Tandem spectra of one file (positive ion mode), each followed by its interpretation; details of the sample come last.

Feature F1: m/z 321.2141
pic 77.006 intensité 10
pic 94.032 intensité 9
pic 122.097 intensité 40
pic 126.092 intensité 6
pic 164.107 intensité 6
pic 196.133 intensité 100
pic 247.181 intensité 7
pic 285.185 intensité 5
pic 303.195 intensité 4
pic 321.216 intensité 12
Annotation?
By mass alone: 126.092 C7H12NO+, 122.097 C8H12N+. RT 4.2 min.

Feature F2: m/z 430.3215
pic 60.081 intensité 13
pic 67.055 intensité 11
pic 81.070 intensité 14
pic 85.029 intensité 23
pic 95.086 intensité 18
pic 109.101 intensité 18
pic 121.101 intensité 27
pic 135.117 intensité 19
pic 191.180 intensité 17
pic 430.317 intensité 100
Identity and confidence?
By mass alone: 135.117 C10H15+, 121.101 C9H13+, 109.101 C8H13+, 95.086 C7H11+, 85.029 C4H5O2+, 81.070 C6H9+, 67.055 C5H7+, 60.081 C3H10N+. RT 4.2 min.

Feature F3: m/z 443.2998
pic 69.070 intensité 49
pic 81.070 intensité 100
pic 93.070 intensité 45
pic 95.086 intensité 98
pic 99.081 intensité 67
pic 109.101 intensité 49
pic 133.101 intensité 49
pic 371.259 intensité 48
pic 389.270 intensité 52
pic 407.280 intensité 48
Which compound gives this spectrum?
Best ion formula, uncertain: C24H43O7+. A better scan would help confirm this. RT 4.2 min.
Annotated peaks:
69.070 C5H9+
81.070 C6H9+
93.070 C7H9+
95.086 C7H11+
99.081 C6H11O+
109.101 C8H13+
133.101 C10H13+
371.259 C24H35O3+
389.270 C24H37O4+
407.280 C24H39O5+

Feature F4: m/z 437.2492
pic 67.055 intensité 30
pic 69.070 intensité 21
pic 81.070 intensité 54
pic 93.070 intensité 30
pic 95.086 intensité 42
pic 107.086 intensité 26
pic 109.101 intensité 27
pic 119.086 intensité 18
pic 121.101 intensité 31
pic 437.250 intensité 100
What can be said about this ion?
Candidate ion formulas, none certain: C19H37N2O9+ (score 0.55, explains 100%); C31H33O2+ (score 0.34, explains 96%). Top candidate: [M+H]+ of C19H36N2O9. Under C19H37N2O9+: fragment formulas: 121.101 C9H13+, 119.086 C9H11+, 109.101 C8H13+, 107.086 C8H11+, 95.086 C7H11+, 93.070 C7H9+, 81.070 C6H9+, 69.070 C5H9+, 67.055 C5H7+. RT 4.3 min.

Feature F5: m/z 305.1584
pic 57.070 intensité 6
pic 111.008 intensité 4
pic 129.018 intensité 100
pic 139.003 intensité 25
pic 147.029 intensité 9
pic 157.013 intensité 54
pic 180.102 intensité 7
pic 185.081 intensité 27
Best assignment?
[M+H]+ of C14H24O7; a weak lead is 5-butoxy-3-butoxycarbonyl-3-hydroxy-5-oxopentanoic acid, CCCCOC(=O)CC(O)(CC(=O)O)C(=O)OCCCC or something close to it. Class: Carboxylic acids and derivatives. RT 4.3 min.
Annotated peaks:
57.070 C4H9+
129.018 C5H5O4+
147.029 C5H7O5+
157.013 C6H5O5+
185.081 C9H13O4+
Candidates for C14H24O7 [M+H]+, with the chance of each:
5-butoxy-3-butoxycarbonyl-3-hydroxy-5-oxopentanoic acid, CCCCOC(=O)CC(O)(CC(=O)O)C(=O)OCCCC, p=0.36
1,3-Dibutyl citrate, CCCCOC(=O)CC(O)(CC(=O)OCCCC)C(=O)O, p=0.22
CCCCOC(=O)CC(O)(CC(=O)OCC)C(=O)OCC, p=0.03
none of these, p=0.39

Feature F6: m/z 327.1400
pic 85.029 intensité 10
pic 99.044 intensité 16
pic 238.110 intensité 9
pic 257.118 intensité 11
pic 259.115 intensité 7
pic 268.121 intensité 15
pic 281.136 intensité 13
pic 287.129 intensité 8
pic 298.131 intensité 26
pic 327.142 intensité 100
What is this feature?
Composition C14H24NaO7+; not identified further. This ion alone may not settle the call. RT 4.3 min.

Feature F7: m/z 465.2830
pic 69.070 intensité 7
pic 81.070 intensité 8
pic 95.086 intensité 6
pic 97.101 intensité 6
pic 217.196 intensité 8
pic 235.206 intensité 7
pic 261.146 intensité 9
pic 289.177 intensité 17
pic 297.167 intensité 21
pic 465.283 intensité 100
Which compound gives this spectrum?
Best ion formula, uncertain: C24H42NaO7+. This ion alone may not settle the call. RT 4.3 min.
Annotated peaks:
69.070 C5H9+
81.070 C6H9+
95.086 C7H11+
97.101 C7H13+
217.196 C16H25+
235.206 C16H27O+
261.146 C14H22NaO3+
289.177 C16H26NaO3+
297.167 C14H26NaO5+
465.283 C24H42NaO7+ (precursor)

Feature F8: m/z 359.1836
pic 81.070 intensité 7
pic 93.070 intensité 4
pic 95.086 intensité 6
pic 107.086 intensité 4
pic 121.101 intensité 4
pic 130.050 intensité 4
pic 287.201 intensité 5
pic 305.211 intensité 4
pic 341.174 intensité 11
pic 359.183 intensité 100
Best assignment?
C19H28NaO5+; most likely C19H28O5 as [M+Na]+. No structure assigned. RT 4.3 min.
Annotated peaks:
81.070 C6H9+
93.070 C7H9+
95.086 C7H11+
107.086 C8H11+
121.101 C9H13+
341.174 C19H26NaO4+
359.183 C19H28NaO5+ (precursor)

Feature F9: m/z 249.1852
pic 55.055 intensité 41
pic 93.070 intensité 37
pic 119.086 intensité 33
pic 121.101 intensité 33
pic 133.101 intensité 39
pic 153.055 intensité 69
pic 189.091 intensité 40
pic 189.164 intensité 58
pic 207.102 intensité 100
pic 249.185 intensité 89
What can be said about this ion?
Composition C16H25O2+; not identified further. RT 4.3 min.
Annotated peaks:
55.055 C4H7+
93.070 C7H9+
119.086 C9H11+
121.101 C9H13+
133.101 C10H13+
189.164 C14H21+
249.185 C16H25O2+ (precursor)

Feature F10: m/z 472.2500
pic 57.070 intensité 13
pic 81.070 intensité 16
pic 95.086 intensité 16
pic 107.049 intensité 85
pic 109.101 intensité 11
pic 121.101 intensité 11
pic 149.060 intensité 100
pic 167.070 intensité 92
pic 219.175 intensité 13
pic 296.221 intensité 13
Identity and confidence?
Candidate ion formulas, none certain: C30H34NO4+ (score 0.21, explains 93%). By mass alone: 121.101 C9H13+, 109.101 C8H13+, 95.086 C7H11+, 81.070 C6H9+, 57.070 C4H9+. RT 4.3 min.

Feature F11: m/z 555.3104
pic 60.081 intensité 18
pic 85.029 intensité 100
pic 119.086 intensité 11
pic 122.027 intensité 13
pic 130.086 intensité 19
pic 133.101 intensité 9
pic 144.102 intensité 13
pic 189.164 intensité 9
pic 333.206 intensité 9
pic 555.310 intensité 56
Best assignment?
Candidate ion formulas, none certain: C28H47N2O7S+ (score 0.20, explains 100%). By mass alone: 133.101 C10H13+, 119.086 C9H11+, 85.029 C4H5O2+, 60.081 C3H10N+. RT 4.3 min.

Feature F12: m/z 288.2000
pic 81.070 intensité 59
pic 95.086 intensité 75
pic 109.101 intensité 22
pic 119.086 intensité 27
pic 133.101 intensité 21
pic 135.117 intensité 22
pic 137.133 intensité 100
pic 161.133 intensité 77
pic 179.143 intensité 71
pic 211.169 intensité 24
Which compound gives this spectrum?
Best ion formula, uncertain: C15H30NO2S+. RT 4.4 min.
Annotated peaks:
81.070 C6H9+
95.086 C7H11+
109.101 C8H13+
119.086 C9H11+
133.101 C10H13+
135.117 C10H15+
137.133 C10H17+
161.133 C12H17+
179.143 C12H19O+
211.169 C13H23O2+

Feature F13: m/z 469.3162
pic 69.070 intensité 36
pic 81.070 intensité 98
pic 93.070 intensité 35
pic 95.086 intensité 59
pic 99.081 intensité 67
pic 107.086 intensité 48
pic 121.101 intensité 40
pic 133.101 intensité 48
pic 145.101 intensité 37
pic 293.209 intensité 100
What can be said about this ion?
Best ion formula, uncertain: C26H45O7+. This ion alone may not settle the call. RT 4.4 min.
Annotated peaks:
69.070 C5H9+
81.070 C6H9+
93.070 C7H9+
95.086 C7H11+
99.081 C6H11O+
107.086 C8H11+
121.101 C9H13+
133.101 C10H13+
145.101 C11H13+

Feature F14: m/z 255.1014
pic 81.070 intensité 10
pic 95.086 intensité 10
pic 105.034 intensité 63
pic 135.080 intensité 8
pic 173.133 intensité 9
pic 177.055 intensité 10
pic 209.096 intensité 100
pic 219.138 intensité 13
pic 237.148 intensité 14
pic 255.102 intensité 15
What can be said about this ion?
Likely Ketoprofen, CC(C(=O)O)c1cccc(C(=O)c2ccccc2)c1 (C16H14O3, [M+H]+). Class: Benzene and substituted derivatives. RT 4.4 min.
Annotated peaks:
81.070 C6H9+
105.034 C7H5O+ benzoyl
135.080 C9H11O+
177.055 C10H9O3+ (*C(=O)c1cccc(C(C)C(=O)O)c1)
209.096 C15H13O+
255.102 C16H15O3+ (precursor)
Candidates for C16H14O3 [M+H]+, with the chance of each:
Ketoprofen, CC(C(=O)O)c1cccc(C(=O)c2ccccc2)c1, p=0.70
none of these, p=0.30

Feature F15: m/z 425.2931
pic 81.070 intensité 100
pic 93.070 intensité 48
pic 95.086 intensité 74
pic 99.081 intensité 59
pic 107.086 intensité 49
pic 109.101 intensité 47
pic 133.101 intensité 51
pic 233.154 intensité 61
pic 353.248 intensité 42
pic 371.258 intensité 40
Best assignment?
C24H41O6+; most likely C24H40O6 as [M+H]+. No structure assigned. RT 4.4 min.
Annotated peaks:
81.070 C6H9+
93.070 C7H9+
95.086 C7H11+
99.081 C6H11O+
107.086 C8H11+
109.101 C8H13+
133.101 C10H13+
233.154 C15H21O2+
353.248 C24H33O2+
371.258 C24H35O3+
Candidates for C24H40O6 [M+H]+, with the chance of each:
muqubilone, CC(=O)CCCC(C)(C)C(=O)CCC(C)=CCCC1(C)CCC(C(C)C(=O)O)OO1, p=0.23
CCC1C(CCCCCCC2(C)CC(C)(CC(=O)O)OO2)C2C(O)C(O)C=C(C)C12, p=0.04
none of these, p=0.73

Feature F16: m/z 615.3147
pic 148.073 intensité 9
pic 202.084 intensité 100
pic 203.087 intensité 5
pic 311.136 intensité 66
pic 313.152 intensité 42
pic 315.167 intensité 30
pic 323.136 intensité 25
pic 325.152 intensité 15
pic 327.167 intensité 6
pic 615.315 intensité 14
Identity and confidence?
C33H44N4NaO6+; most likely C33H44N4O6 as [M+Na]+. No structure assigned. Class: Tetrapyrroles and derivatives. RT 4.4 min.
Annotated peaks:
148.073 C7H11NNaO+
202.084 C10H13NNaO2+
615.315 C33H44N4NaO6+ (precursor)
Candidates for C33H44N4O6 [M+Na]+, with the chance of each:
CCC1=C(C)C(Cc2[nH]c(Cc3[nH]c(CC4NC(=O)C(CC)=C4C)c(C)c3CCC(=O)O)c(CCC(=O)O)c2C)NC1=O, p=0.27
Urobilinogen, CCC1=C(C)C(Cc2[nH]c(Cc3[nH]c(CC4NC(=O)C(C)=C4CC)c(C)c3CCC(=O)O)c(CCC(=O)O)c2C)NC1=O, p=0.26
none of these, p=0.47

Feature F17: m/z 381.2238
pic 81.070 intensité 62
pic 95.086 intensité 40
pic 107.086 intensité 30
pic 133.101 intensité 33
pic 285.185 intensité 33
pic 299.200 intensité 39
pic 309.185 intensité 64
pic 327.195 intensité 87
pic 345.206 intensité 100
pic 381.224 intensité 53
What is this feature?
Best ion formula, uncertain: C19H34NaO6+. This ion alone may not settle the call. RT 4.4 min.
Annotated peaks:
81.070 C6H9+
95.086 C7H11+
107.086 C8H11+
133.101 C10H13+
285.185 C19H25O2+
381.224 C19H34NaO6+ (precursor)

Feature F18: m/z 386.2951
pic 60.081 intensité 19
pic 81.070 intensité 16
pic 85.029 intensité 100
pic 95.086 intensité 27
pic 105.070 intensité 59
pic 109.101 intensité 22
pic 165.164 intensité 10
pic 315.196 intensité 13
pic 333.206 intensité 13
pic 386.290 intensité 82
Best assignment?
By mass alone: 165.164 C12H21+, 109.101 C8H13+, 105.070 C8H9+, 95.086 C7H11+, 85.029 C4H5O2+, 81.070 C6H9+, 60.081 C3H10N+. RT 4.4 min.

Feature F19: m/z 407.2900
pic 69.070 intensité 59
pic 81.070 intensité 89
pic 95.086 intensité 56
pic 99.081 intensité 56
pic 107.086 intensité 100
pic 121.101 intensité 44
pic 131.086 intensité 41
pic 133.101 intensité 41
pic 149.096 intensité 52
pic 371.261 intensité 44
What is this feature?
Best ion formula, uncertain: C23H39N2O4+. This ion alone may not settle the call. RT 4.4 min.
Annotated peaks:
69.070 C5H9+
81.070 C6H9+
95.086 C7H11+
99.081 C6H11O+
107.086 C8H11+
121.101 C9H13+
131.086 C10H11+
133.101 C10H13+
149.096 C10H13O+

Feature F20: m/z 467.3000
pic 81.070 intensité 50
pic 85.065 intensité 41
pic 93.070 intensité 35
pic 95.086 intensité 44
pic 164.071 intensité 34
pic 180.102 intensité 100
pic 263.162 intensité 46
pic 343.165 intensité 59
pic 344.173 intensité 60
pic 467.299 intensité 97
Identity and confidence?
Best ion formula, uncertain: C26H43O7+. This ion alone may not settle the call. RT 4.5 min.
Annotated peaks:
81.070 C6H9+
85.065 C5H9O+
93.070 C7H9+
95.086 C7H11+
467.299 C26H43O7+ (precursor)

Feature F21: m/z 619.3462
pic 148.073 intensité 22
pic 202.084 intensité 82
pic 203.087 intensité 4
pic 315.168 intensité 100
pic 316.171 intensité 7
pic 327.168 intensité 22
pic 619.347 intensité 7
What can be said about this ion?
Likely Stercobilinogen, CCC1C(=O)NC(Cc2[nH]c(Cc3[nH]c(CC4NC(=O)C(C)C4CC)c(C)c3CCC(=O)O)c(CCC(=O)O)c2C)C1C (C33H48N4O6, [M+Na]+). RT 4.5 min.
Annotated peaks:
148.073 C7H11NNaO+
202.084 C10H13NNaO2+
619.347 C33H48N4NaO6+ (precursor)
Candidates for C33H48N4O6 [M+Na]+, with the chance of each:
Stercobilinogen, CCC1C(=O)NC(Cc2[nH]c(Cc3[nH]c(CC4NC(=O)C(C)C4CC)c(C)c3CCC(=O)O)c(CCC(=O)O)c2C)C1C, p=0.77
none of these, p=0.23

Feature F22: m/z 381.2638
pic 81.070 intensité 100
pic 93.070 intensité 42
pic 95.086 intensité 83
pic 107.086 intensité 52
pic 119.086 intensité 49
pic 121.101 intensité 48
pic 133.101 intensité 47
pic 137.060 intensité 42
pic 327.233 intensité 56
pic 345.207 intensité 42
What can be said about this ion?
C22H37O5+; most likely C22H36O5 as [M+H]+. No structure assigned. RT 4.5 min.
Annotated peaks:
81.070 C6H9+
93.070 C7H9+
95.086 C7H11+
107.086 C8H11+
119.086 C9H11+
121.101 C9H13+
133.101 C10H13+
137.060 C8H9O2+
327.233 C22H31O2+

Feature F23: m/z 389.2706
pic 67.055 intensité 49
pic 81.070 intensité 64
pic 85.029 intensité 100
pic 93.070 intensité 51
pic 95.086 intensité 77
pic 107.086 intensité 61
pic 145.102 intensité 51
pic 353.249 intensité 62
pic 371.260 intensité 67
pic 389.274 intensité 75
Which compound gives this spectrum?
Precursor loses H2O to 371.260, 2 H2O to 353.249. By mass alone: 145.102 C11H13+, 107.086 C8H11+, 95.086 C7H11+, 93.070 C7H9+, 85.029 C4H5O2+, 81.070 C6H9+, 67.055 C5H7+. RT 4.5 min.

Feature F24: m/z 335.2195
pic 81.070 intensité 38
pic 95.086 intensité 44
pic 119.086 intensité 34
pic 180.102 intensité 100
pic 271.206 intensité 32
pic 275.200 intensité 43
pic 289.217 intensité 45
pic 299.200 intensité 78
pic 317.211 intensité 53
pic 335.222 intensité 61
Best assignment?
C18H32NaO4+; most likely C18H32O4 as [M+Na]+. No structure assigned. A better scan would help confirm this. RT 4.5 min.
Annotated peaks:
81.070 C6H9+
95.086 C7H11+
119.086 C9H11+
275.200 C18H27O2+
335.222 C18H32NaO4+ (precursor)

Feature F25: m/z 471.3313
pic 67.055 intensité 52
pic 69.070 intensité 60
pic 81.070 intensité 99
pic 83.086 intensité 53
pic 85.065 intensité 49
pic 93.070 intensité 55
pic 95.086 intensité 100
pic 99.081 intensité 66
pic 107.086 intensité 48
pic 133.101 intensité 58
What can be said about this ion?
Best ion formula, uncertain: C24H48NaO7+. This ion alone may not settle the call. RT 4.5 min.
Annotated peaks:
67.055 C5H7+
69.070 C5H9+
81.070 C6H9+
83.086 C6H11+
85.065 C5H9O+
93.070 C7H9+
95.086 C7H11+
99.081 C6H11O+
107.086 C8H11+
133.101 C10H13+

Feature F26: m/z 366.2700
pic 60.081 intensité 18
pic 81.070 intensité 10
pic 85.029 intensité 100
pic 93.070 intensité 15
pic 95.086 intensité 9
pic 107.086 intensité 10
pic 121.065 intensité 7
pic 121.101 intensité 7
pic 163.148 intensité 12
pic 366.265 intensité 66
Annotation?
By mass alone: 163.148 C12H19+, 121.101 C9H13+, 121.065 C8H9O+, 107.086 C8H11+, 95.086 C7H11+, 93.070 C7H9+, 85.029 C4H5O2+, 81.070 C6H9+, 60.081 C3H10N+. RT 4.5 min.

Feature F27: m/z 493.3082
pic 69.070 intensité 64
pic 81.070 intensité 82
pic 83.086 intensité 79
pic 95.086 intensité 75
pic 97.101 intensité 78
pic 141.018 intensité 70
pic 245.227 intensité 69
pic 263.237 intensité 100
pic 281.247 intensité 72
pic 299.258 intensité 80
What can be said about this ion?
Candidate ion formulas, none certain: C28H46O5P+ (score 0.30, explains 100%); C27H45N2O4S+ (score 0.09, explains 100%). By mass alone: 97.101 C7H13+, 95.086 C7H11+, 83.086 C6H11+, 81.070 C6H9+, 69.070 C5H9+. RT 4.5 min.

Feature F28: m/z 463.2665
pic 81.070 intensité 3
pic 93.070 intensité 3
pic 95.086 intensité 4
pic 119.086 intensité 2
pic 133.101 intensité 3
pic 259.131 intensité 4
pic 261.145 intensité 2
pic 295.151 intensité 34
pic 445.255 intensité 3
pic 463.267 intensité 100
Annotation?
Candidate ion formulas, none certain: C24H40NaO7+ (score 0.56, explains 96%); C21H39N2O9+ (score 0.31, explains 92%). Top candidate: [M+Na]+ of C24H40O7. Under C24H40NaO7+: assigned ions: 445.255 C24H38NaO6+, 295.151 C14H24NaO5+, 261.145 C14H22NaO3+, 259.131 C14H20NaO3+, 133.101 C10H13+, 119.086 C9H11+, 95.086 C7H11+, 93.070 C7H9+, 81.070 C6H9+. RT 4.6 min.

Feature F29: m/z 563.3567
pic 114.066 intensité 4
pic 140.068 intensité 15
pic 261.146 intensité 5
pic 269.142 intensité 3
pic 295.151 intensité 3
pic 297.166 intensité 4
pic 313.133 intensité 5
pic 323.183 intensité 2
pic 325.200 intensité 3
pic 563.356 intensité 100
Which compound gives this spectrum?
Unknown. RT 4.6 min.

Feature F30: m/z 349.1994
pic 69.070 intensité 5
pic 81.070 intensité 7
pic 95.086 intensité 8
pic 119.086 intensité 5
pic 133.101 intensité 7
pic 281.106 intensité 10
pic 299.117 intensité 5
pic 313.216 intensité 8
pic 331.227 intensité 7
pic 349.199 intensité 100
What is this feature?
Best ion formula, uncertain: C20H29O5+. A better scan would help confirm this. RT 4.6 min.
Annotated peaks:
69.070 C5H9+
81.070 C6H9+
95.086 C7H11+
119.086 C9H11+
133.101 C10H13+
349.199 C20H29O5+ (precursor)

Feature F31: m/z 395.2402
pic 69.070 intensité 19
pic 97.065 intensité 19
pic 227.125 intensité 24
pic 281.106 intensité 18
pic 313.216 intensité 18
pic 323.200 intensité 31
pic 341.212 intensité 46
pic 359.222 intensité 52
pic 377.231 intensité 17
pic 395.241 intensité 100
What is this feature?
Best ion formula, uncertain: C20H36NaO6+. RT 4.6 min.
Annotated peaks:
69.070 C5H9+
97.065 C6H9O+
227.125 C10H20NaO4+
377.231 C20H34NaO5+
395.241 C20H36NaO6+ (precursor)

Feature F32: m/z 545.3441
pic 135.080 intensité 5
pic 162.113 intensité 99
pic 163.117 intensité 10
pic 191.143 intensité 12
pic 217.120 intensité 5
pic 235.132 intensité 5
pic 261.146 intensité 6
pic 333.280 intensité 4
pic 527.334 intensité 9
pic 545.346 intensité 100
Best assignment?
By mass alone: 162.113 C7H16NO3+. RT 4.6 min.

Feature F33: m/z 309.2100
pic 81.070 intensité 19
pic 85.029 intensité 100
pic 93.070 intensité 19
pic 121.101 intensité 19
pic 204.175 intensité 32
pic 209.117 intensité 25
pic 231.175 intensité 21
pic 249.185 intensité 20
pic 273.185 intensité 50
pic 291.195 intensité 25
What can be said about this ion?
By mass alone: 121.101 C9H13+, 93.070 C7H9+, 85.029 C4H5O2+, 81.070 C6H9+. RT 4.6 min.

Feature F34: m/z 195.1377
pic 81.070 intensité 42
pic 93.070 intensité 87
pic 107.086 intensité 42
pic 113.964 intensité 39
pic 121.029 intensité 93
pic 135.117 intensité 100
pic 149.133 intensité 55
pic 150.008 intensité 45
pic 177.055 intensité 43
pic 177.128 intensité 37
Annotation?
Precursor loses H2O to 177.128, CH2O2 to 149.133, C2H4O2 to 135.117. By mass alone: 149.133 C11H17+, 135.117 C10H15+, 107.086 C8H11+, 93.070 C7H9+, 81.070 C6H9+. RT 4.6 min.

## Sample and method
Source: Homo sapiens
MS platform: Q Exactive
Material: urine
Extract: methanol
Clinical group: healthy
Method: C18 positive ESI, Q Exactive
Data set: Amerindians UrbanizationGradient
MassIVE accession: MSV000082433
